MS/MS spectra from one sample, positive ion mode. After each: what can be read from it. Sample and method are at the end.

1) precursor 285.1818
132.1022 (100) C6H14NO2+ loss of C8H11NO2,
86.0976 (97),
84.0445 (94) C4H6NO+,
197.1288 (72) C10H17N2O2+ loss of C4H8O2,
129.0659 (25) C5H9N2O2+ loss of C9H16O2,
84.9594 (18),
153.1146 (13),
265.1189 (10),
137.1007 (10),
113.0625 (9),
181.0952 (9),
198.1193 (9),
128.9513 (8),
138.0273 (8),
187.9560 (8),
249.1812 (8),
122.0609 (8) C7H8NO+ loss of C7H17NO3,
138.9638 (8),
243.0866 (8),
143.0852 (7) C11H11+ loss of C3H14N2O4,
185.0724 (7),
209.0819 (7),
102.9684 (7),
85.0508 (7),
257.1131 (7),
158.0695 (6),
137.0724 (6),
146.9543 (6),
188.8275 (6),
252.9296 (6),
196.9839 (5),
171.1139 (5),
243.1300 (4)
What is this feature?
Tentative composition C14H25N2O4+. Class: Carboxylic acids and derivatives. Estimated probability 0.54. RT 3.5 min.

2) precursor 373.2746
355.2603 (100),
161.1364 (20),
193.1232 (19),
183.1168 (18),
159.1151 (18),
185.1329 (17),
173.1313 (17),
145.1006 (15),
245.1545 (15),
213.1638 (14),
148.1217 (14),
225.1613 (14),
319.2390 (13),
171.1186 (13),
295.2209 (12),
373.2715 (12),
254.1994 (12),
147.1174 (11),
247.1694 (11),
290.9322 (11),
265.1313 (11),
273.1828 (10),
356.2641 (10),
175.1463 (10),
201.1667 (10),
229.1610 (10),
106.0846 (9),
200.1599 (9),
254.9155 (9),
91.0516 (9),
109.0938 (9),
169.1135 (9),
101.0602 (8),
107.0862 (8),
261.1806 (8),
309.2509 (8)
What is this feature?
Composition C24H37O3+; not identified further. RT 4.0 min.

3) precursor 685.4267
245.1324 (100) C19H17+,
211.1462 (93),
217.1335 (71) C13H17N2O+,
324.2278 (60) C17H30N3O3+,
183.1508 (53),
441.3168 (46),
455.2722 (43) C21H37N5O6+•,
86.0968 (36) C5H12N+,
342.1834 (32),
685.4311 (28) precursor,
485.7825 (24),
110.0712 (20) C5H8N3+,
296.2368 (20) C21H30N+,
227.1740 (19),
231.1699 (19) C11H23N2O3+,
127.0876 (18),
300.1382 (18) C21H18NO+,
235.1397 (17) C8H19N4O4+,
256.1660 (16) C12H22N3O3+,
427.2845 (16) C27H39O4+,
246.1409 (15) C19H18+•,
358.2245 (15),
129.1048 (15),
183.1277 (15),
227.1138 (14),
466.2495 (14),
382.7925 (14),
187.0775 (13),
227.0786 (13),
530.2370 (13),
156.0814 (13) C11H10N+,
257.1357 (13),
517.2609 (13),
568.3450 (13),
85.0631 (13),
171.0331 (13)
Annotation?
Tentative composition C36H57N6O7+. Estimated probability 0.56. RT 3.3 min.
Chance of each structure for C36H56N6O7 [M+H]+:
- CCC(C)C(NC(=O)C(NC(=O)C1CCCN1C(=O)C(Cc1ccccc1)NC(=O)C1CCCN1)C(C)CC)C(=O)NC(C(=O)O)C(C)C 0.21
- CCC(C)C(N)C(=O)N1CCCC1C(=O)NC(Cc1ccccc1)C(=O)N1CCCC1C(=O)NC(CC(C)C)C(=O)NC(C(=O)O)C(C)C (in silico) 0.03
- none of these 0.76

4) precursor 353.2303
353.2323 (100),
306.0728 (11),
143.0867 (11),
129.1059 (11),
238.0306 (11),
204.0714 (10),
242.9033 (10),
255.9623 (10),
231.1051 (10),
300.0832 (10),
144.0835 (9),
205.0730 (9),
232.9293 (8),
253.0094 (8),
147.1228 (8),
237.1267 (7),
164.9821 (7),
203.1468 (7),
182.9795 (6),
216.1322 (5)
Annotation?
Tentative composition C20H33O5+. A better scan would help confirm this. RT 4.1 min.

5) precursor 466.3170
412.2847 (100) C26H38NO3+ loss of 3 H2O,
337.2522 (77) C24H33O+ loss of C2H11NO5,
209.1340 (53),
319.2428 (52) C24H31+ loss of C2H13NO6,
227.1439 (51) C16H19O+,
199.1485 (38) C15H19+,
338.2567 (36),
213.1654 (32),
158.0801 (29),
227.1786 (28) C17H23+,
76.0393 (22) C2H6NO2+,
211.1491 (20) C16H19+,
413.2862 (19),
223.1481 (17) C17H19+,
241.1960 (16) C18H25+,
225.1659 (16),
171.1154 (14),
239.1794 (14) C18H23+,
183.1191 (13),
159.1169 (13) C12H15+,
121.1016 (13) C9H13+,
135.1169 (13) C10H15+,
185.1291 (12),
318.2090 (12),
210.1331 (12) C8H20NO5+,
229.1553 (12),
161.1303 (11),
107.0859 (11) C8H11+,
200.1526 (11),
201.1613 (11),
228.1404 (11),
237.1628 (10) C18H21+,
133.0998 (10),
355.2624 (10) C24H35O2+ loss of C2H9NO4,
320.2516 (9),
169.1030 (9)
Identity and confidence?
Likely glycocholic acid, CC(CCC(=O)NCC(=O)O)C1CCC2C3C(O)CC4CC(O)CCC4(C)C3CC(O)C12C (C26H43NO6, [M+H]+). Class: Steroids and steroid derivatives. Estimated probability 0.87. RT 4.2 min.
Chance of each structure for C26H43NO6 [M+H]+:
- glycocholic acid, CC(CCC(=O)NCC(=O)O)C1CCC2C3C(O)CC4CC(O)CCC4(C)C3CC(O)C12C 0.87
- none of these 0.13

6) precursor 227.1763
86.0970 (100) C5H12N+ loss of C7H11NO2,
114.0900 (29),
154.1583 (24) C10H20N+ loss of C2H3NO2,
84.0819 (15),
98.0980 (9),
97.9704 (7),
118.9744 (5),
170.0116 (5),
83.0903 (5),
111.1060 (5),
112.0527 (5),
123.0492 (4),
126.1276 (4) C8H16N+ loss of C4H7NO2,
138.0555 (4),
156.0900 (4),
175.0311 (4),
174.9988 (4),
183.1075 (4),
225.1152 (4),
114.0559 (4),
128.0544 (4),
148.1080 (4),
112.9229 (3),
127.0927 (3),
113.1036 (3),
84.9585 (3),
114.0404 (3),
154.9414 (3),
97.0993 (3),
98.0455 (3),
112.0750 (3),
150.1102 (3),
96.0819 (3),
183.0335 (3),
135.1039 (3),
152.1429 (3)
What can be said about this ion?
Tentative composition C12H23N2O2+. Class: Carboxylic acids and derivatives. Estimated probability 0.87. RT 3.2 min.
Chance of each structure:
- Leucylleucine, CC(C)CC(N)C(=O)NC(CC(C)C)C(=O)O as [M+H-H2O]+ 0.30
- Cyclo-(Leu-Ile), CCC(C)C1N=C(O)C(CC(C)C)N=C1O as [M+H]+ 0.04
- Cyclo(L-leucyl-leucyl), CC(C)CC1NC(=O)C(CC(C)C)NC1=O as [M+H]+ 0.03
- none of these 0.63

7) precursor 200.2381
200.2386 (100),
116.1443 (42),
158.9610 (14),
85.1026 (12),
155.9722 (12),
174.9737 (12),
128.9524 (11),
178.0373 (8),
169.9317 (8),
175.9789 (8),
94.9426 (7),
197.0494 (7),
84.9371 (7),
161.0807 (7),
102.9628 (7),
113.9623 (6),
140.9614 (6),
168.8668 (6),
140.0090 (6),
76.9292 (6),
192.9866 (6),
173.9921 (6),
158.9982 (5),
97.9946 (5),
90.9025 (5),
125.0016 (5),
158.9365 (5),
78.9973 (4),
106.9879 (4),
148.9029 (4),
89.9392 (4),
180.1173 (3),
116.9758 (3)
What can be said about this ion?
Composition C13H30N+; not identified further. A better scan would help confirm this. RT 3.9 min.

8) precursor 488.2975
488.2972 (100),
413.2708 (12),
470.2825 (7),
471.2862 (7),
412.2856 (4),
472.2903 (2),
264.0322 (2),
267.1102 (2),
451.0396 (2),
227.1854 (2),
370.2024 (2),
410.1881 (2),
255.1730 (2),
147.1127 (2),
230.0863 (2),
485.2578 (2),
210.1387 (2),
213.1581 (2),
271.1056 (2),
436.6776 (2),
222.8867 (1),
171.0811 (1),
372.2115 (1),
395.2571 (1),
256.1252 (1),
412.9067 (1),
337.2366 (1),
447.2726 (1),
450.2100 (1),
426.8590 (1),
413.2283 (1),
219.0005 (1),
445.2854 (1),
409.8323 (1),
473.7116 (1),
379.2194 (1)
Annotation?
Likely glycocholic acid, CC(CCC(=O)NCC(=O)O)C1CCC2C3C(O)CC4CC(O)CCC4(C)C3CC(O)C12C or a close isomer (C26H43NO6, [M+Na]+). RT 4.2 min.

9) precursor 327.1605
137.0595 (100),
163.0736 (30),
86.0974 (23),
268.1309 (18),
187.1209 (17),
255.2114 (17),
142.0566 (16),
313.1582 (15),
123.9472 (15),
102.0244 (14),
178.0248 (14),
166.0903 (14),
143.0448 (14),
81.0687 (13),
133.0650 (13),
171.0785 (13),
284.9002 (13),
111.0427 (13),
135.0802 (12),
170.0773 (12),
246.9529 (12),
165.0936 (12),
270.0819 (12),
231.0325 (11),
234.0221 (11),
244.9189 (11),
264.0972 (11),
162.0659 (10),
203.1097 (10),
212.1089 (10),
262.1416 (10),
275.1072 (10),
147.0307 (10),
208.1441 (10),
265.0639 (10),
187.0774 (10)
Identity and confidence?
No confident formula. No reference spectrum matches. RT 3.1 min.

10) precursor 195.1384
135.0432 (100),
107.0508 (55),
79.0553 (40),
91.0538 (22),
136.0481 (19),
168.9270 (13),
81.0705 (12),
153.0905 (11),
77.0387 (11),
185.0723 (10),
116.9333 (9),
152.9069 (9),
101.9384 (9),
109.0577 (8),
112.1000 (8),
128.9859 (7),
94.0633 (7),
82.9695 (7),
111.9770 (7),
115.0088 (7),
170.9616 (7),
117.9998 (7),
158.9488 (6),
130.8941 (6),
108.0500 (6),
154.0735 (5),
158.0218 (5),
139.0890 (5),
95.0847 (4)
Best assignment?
Tentative composition C12H19O2+. Much of the strong signal is not assigned to this ion. RT 4.1 min.

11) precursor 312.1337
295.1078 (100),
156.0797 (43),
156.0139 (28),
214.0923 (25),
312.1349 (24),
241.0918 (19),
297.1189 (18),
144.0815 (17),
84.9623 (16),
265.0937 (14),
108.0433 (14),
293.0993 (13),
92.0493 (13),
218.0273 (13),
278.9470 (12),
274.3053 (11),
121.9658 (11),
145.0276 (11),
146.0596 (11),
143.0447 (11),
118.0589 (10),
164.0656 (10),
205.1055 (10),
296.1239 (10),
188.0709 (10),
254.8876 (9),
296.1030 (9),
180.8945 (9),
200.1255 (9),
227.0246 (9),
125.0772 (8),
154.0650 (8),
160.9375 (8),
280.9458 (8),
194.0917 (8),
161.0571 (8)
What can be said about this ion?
Tentative composition C17H18N3O3+. RT 3.4 min.

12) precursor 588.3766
217.1373 (100),
183.1494 (91) C10H19N2O+,
245.1262 (88),
211.1446 (85) C11H19N2O2+,
86.0960 (78) C5H12N+,
120.0820 (49),
358.2156 (43) C22H30O4+•,
441.3060 (34) C22H41N4O5+ loss of C9H9NO,
246.1331 (31) C11H20NO5+,
227.1722 (27),
360.2289 (24) C20H30N3O3+,
136.0775 (22),
535.2427 (19),
231.1697 (19) C11H23N2O3+,
359.2149 (19) C15H29N5O5+•,
232.1741 (16),
270.1869 (16),
324.2414 (16),
435.9826 (16),
219.1433 (15),
384.9895 (15),
357.8185 (15),
335.0070 (14),
372.9800 (14),
402.0114 (14),
381.1585 (13),
194.1190 (13),
264.1027 (13) C17H14NO2+,
438.1174 (13),
87.0546 (13) C3H7N2O+,
404.3748 (13) C24H46N5+ loss of C7H4O6,
258.1465 (13),
149.0590 (12) C9H9O2+,
244.1347 (12),
411.9925 (12),
531.1298 (12)
Identity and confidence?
Tentative composition C31H50N5O6+. Estimated probability 0.80. RT 3.2 min.
Chance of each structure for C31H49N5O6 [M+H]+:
- CCC(C)C(NC(=O)C1CCCN1C(=O)C(N)Cc1ccccc1)C(=O)NC(CC(C)C)C(=O)NC(C(=O)O)C(C)C 0.07
- CCC(C)C(NC(=O)C(NC(=O)C1CCCN1C(=O)C(N)Cc1ccccc1)C(C)CC)C(=O)NC(C(=O)O)C(C)C 0.06
- CCC(C)C(NC(=O)C1CCCN1C(=O)C(N)Cc1ccccc1)C(=O)NC(C(=O)NC(CC(C)C)C(=O)O)C(C)C (in silico) 0.05
- none of these 0.82

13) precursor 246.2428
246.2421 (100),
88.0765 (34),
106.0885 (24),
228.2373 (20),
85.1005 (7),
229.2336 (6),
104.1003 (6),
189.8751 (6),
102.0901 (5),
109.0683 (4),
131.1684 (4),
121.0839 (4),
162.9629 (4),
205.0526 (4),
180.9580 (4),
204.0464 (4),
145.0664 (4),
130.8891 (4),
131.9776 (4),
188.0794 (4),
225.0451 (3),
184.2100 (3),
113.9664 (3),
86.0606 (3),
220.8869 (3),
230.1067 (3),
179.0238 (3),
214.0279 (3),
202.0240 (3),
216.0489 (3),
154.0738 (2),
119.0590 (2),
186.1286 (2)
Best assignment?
Composition C14H32NO2+; not identified further. RT 3.6 min.

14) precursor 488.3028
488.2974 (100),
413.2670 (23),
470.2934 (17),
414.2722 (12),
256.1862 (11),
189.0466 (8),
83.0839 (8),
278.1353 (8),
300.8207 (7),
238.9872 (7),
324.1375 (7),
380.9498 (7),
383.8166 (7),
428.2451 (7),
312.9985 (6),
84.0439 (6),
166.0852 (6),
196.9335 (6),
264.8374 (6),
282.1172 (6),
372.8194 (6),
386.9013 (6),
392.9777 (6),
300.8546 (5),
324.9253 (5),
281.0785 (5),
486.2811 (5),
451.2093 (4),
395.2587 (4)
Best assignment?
Tentative composition C28H42NO6+. A better scan would help confirm this. RT 4.2 min.

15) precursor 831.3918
358.1953 (100),
227.1048 (87) C11H11N6+,
243.1381 (61) C16H19O2+,
199.1092 (47) C12H13N3+•,
311.1417 (41),
283.1455 (33) C17H19N2O2+,
261.1452 (27),
86.0977 (22),
102.0553 (21) C4H8NO2+,
129.0647 (20),
217.1389 (20),
521.2634 (20),
767.3307 (18) C42H47N4O10+ loss of CH8N2O,
542.2242 (18) C26H32N5O8+,
430.2068 (18),
211.1346 (16) C15H17N+•,
84.0451 (16) C4H6NO+,
634.7579 (16),
690.7029 (16),
829.0392 (16),
261.1266 (15) C19H17O+,
339.1411 (15),
300.1884 (15) C9H26N5O6+,
339.2350 (14) C12H31N6O5+,
647.0905 (14),
829.3855 (14),
728.2649 (14) C38H40N4O11+•,
268.0865 (13) C18H10N3+,
177.0897 (13) C9H11N3O+•,
197.1398 (13) C9H17N4O+,
244.1346 (13) C15H18NO2+,
462.7470 (13),
567.7405 (13),
642.1750 (13),
697.7142 (13),
121.0868 (13) C5H13O3+
What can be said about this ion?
Tentative composition C43H55N6O11+. Estimated probability 0.79. RT 3.0 min.
Chance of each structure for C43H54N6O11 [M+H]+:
- CC(C)CC(NC(=O)C(CCC(=O)O)NC(=O)C1CCCN1C(=O)C(Cc1ccc(O)cc1)NC(=O)C(Cc1ccccc1)NC(=O)C(N)Cc1ccc(O)cc1)C(=O)O 0.23
- none of these 0.77

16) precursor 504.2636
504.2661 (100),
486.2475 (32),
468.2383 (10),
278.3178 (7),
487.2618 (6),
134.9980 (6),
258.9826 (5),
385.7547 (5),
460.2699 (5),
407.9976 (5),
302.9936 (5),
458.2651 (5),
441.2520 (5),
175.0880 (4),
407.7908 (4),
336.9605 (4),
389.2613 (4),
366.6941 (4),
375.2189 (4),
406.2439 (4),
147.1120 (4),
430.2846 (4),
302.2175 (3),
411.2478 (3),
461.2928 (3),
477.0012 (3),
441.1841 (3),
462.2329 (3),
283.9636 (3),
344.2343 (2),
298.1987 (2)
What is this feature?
Precursor loses C5H7NO3 to 375.2189. Small ions: 147.1120 C6H15N2O2+. No confident formula. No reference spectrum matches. RT 4.3 min.

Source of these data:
Source: Prevotella bivia
Acquired on: maXis
Preparation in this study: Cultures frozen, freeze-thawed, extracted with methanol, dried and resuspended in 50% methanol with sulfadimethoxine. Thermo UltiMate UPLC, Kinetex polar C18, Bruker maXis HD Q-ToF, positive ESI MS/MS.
Sample: method: polar C18 reverse phase, positive ESI, maXis Q-ToF; time: 72 h anaerobic incubation; medium: fecal culture medium with bile salts; extract: methanol; material: bacterial culture; strain: Prevotella bivia DNF00650
Project: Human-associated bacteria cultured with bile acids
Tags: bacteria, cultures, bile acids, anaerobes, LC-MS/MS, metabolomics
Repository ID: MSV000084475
